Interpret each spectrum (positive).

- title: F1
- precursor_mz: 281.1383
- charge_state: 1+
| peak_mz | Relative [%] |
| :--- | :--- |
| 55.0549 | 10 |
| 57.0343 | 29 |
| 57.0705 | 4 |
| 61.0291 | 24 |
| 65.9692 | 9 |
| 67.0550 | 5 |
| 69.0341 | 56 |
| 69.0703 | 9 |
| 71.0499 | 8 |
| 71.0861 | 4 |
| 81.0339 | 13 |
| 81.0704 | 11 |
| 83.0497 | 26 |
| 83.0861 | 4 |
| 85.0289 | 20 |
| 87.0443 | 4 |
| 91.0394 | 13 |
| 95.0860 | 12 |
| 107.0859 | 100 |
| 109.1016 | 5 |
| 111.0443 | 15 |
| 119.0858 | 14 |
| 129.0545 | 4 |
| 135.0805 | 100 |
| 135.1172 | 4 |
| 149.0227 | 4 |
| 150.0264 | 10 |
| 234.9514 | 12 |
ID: Low-mass fragments fit 135.0805 C9H11O+, 119.0858 C9H11+, 111.0443 C6H7O2+, 107.0859 C8H11+, 95.0860 C7H11+, 91.0394 C3H7O3+, 85.0289 C4H5O2+, 83.0497 C5H7O+, 81.0704 C6H9+, 81.0339 C5H5O+, 71.0499 C4H7O+, 69.0703 C5H9+, 69.0341 C4H5O+, 61.0291 C2H5O2+, 57.0343 C3H5O+, 55.0549 C4H7+. No formula scored well. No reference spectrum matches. Elutes at 4.9 min.

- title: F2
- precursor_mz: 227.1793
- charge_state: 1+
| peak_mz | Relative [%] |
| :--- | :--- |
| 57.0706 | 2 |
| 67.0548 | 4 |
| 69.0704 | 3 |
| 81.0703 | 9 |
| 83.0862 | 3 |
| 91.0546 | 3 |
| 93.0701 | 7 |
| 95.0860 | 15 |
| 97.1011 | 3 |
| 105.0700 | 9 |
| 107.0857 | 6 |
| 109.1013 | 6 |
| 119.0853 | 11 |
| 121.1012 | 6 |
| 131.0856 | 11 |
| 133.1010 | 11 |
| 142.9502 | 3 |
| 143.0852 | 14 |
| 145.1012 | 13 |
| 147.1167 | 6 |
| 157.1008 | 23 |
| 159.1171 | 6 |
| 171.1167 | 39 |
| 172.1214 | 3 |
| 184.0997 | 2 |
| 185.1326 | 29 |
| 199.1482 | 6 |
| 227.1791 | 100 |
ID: Low-mass fragments fit 171.1167 C13H15+, 159.1171 C12H15+, 147.1167 C11H15+, 145.1012 C11H13+, 143.0852 C11H11+, 131.0856 C10H11+, 119.0853 C9H11+, 109.1013 C8H13+, 107.0857 C8H11+, 105.0700 C8H9+, 97.1011 C7H13+, 95.0860 C7H11+, 93.0701 C7H9+, 91.0546 C7H7+, 83.0862 C6H11+, 81.0703 C6H9+, 69.0704 C5H9+, 67.0548 C5H7+. No formula scored well. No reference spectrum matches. Elutes at 5.0 min.

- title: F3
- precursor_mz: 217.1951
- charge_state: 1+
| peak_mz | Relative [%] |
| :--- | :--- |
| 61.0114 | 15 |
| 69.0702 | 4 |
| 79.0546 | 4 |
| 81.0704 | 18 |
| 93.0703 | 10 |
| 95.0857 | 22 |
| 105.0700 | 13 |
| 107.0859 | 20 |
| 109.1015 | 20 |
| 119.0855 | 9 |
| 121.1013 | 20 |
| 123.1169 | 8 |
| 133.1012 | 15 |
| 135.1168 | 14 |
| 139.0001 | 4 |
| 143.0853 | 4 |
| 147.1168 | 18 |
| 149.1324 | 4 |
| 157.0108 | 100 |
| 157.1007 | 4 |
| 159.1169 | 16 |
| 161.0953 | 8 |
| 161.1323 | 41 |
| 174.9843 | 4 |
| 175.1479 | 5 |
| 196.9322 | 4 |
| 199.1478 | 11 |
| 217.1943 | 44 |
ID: Low-mass fragments fit 161.1323 C12H17+, 159.1169 C12H15+, 147.1168 C11H15+, 123.1169 C9H15+, 119.0855 C9H11+, 109.1015 C8H13+, 107.0859 C8H11+, 105.0700 C8H9+, 95.0857 C7H11+, 93.0703 C7H9+, 81.0704 C6H9+. No formula scored well. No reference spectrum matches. Elutes at 5.0 min.

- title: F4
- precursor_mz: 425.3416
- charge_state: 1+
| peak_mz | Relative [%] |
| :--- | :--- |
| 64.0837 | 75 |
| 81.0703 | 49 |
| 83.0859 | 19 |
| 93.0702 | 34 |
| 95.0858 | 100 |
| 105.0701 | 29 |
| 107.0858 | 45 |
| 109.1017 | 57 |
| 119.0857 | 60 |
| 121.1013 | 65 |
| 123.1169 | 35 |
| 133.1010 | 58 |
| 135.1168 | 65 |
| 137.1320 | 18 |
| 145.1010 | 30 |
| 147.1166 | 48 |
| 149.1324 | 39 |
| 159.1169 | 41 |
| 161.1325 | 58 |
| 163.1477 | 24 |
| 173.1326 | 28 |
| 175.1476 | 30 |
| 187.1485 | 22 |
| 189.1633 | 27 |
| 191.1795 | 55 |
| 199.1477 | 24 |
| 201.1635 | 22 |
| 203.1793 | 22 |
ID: Low-mass fragments fit 173.1326 C13H17+, 161.1325 C12H17+, 159.1169 C12H15+, 149.1324 C11H17+, 147.1166 C11H15+, 145.1010 C11H13+, 123.1169 C9H15+, 119.0857 C9H11+, 109.1017 C8H13+, 107.0858 C8H11+, 105.0701 C8H9+, 95.0858 C7H11+, 93.0702 C7H9+, 83.0859 C6H11+, 81.0703 C6H9+. No formula scored well. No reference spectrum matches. Elutes at 5.2 min.

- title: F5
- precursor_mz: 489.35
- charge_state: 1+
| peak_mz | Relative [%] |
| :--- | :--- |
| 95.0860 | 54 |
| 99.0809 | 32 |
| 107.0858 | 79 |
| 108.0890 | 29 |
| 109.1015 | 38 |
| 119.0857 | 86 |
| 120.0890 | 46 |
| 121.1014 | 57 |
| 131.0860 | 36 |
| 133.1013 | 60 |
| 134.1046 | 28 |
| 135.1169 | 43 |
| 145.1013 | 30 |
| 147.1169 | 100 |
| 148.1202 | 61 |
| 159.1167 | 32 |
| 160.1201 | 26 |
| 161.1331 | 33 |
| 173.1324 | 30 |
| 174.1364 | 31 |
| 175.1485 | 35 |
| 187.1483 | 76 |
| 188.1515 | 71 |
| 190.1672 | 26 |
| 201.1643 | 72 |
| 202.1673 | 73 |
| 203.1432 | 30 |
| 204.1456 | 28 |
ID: Low-mass fragments fit 173.1324 C13H17+, 161.1331 C12H17+, 159.1167 C12H15+, 147.1169 C11H15+, 145.1013 C11H13+, 131.0860 C10H11+, 119.0857 C9H11+, 109.1015 C8H13+, 107.0858 C8H11+, 99.0809 C6H11O+, 95.0860 C7H11+. No formula scored well. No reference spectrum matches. Elutes at 5.3 min.

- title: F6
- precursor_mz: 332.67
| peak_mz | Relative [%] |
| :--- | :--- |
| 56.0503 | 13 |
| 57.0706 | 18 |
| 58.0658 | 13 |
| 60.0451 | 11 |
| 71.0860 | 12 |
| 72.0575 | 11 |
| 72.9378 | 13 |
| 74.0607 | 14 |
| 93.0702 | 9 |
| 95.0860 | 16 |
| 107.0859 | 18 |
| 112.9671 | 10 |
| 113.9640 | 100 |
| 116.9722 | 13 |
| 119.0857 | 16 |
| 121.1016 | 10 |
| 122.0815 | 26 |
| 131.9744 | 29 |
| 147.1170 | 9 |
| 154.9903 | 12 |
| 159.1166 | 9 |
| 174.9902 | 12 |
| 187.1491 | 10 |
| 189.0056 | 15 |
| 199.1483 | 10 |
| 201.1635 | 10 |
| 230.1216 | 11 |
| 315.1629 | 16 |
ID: Low-mass fragments fit 122.0815 C4H12NO3+, 119.0857 C9H11+, 107.0859 C8H11+, 95.0860 C7H11+, 93.0702 C7H9+, 74.0607 C3H8NO+, 71.0860 C5H11+, 60.0451 C2H6NO+, 58.0658 C3H8N+, 57.0706 C4H9+. No formula scored well. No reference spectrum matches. Elutes at 5.3 min.

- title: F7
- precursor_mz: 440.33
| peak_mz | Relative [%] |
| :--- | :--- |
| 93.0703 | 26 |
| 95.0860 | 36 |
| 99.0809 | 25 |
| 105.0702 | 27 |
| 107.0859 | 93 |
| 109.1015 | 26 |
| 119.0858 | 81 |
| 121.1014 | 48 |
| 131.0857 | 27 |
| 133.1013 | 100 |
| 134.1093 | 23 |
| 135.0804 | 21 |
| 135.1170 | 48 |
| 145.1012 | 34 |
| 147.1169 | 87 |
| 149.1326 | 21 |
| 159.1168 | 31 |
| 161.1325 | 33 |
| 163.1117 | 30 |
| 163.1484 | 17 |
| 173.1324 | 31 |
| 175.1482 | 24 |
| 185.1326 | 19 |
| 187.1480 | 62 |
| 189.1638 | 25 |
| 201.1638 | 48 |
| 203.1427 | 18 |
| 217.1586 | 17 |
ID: Low-mass fragments fit 173.1324 C13H17+, 163.1484 C12H19+, 161.1325 C12H17+, 159.1168 C12H15+, 149.1326 C11H17+, 147.1169 C11H15+, 145.1012 C11H13+, 135.0804 C9H11O+, 131.0857 C10H11+, 119.0858 C9H11+, 109.1015 C8H13+, 107.0859 C8H11+, 105.0702 C8H9+, 99.0809 C6H11O+, 95.0860 C7H11+, 93.0703 C7H9+. No formula scored well. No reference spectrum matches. Elutes at 5.3 min.

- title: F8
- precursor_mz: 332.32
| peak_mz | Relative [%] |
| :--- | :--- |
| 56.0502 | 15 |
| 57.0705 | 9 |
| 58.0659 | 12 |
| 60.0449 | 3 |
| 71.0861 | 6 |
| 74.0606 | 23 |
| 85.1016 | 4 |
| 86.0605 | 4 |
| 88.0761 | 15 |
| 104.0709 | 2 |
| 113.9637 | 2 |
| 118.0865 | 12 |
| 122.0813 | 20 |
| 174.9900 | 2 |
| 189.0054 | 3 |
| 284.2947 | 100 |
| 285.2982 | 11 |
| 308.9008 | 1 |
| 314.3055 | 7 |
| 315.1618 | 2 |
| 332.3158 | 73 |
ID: Low-mass fragments fit 122.0813 C4H12NO3+, 118.0865 C5H12NO2+, 88.0761 C4H10NO+, 74.0606 C3H8NO+, 71.0861 C5H11+, 58.0659 C3H8N+, 57.0705 C4H9+, 56.0502 C3H6N+. No formula scored well. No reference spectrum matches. Elutes at 5.4 min.

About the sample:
Species: Euphorbiaceae
MS platform: Q-Exactive Plus
Preparation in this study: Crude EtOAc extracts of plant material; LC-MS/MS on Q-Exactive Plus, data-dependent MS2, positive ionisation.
Method: Q-Exactive Plus, ddMS2, positive mode
Setting: New Caledonia
Material: plant crude extract
Extract: ethyl acetate
Dataset: New Caledonian Euphorbiaceae part2
